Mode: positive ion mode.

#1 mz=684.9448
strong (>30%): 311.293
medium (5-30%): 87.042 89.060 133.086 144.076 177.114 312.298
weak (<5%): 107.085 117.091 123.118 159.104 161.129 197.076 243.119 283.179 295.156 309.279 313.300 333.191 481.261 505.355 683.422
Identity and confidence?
Low-mass fragments fit 144.076 C5H10N3O2+, 89.060 C4H9O2+. It comes off at 7.4 min.

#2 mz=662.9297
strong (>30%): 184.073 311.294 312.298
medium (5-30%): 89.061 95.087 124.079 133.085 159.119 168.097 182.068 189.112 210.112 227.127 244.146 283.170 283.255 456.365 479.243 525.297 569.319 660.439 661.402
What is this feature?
Low-mass fragments fit 95.087 C7H11+, 89.061 C4H9O2+. It comes off at 7.4 min.

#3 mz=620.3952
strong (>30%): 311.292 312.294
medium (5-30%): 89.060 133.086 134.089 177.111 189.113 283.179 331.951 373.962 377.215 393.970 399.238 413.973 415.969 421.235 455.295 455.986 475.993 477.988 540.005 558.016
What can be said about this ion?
Low-mass fragments fit 89.060 C4H9O2+. It comes off at 7.4 min.

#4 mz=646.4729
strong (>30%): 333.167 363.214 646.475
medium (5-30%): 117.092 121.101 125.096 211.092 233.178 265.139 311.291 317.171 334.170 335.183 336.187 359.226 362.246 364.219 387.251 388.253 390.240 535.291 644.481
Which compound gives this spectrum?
Low-mass fragments fit 121.101 C9H13+, 117.092 C6H13O2+. It comes off at 9.3 min.

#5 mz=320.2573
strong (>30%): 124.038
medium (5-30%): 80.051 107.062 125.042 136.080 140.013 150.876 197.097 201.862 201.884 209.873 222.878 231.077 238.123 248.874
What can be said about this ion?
Ion formula probably C20H34NO2+. It comes off at 10.1 min.
Peak formulas, by exact mass: 124.038 = C6H6NO2+

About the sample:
Species: Homo sapiens
Mass spectrometer: maXis
Study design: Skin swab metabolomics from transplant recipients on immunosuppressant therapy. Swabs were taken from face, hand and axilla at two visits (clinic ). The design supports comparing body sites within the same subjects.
Sample metadata: method: reverse phase C18, ESI positive, maXis Impact HD; material: face skin swab; extract: methanol 100%; time: clinic visit; clinical group: transplant recipients, chronic illness; treatment: immunosuppressant therapy after organ transplant; side: Right
Project: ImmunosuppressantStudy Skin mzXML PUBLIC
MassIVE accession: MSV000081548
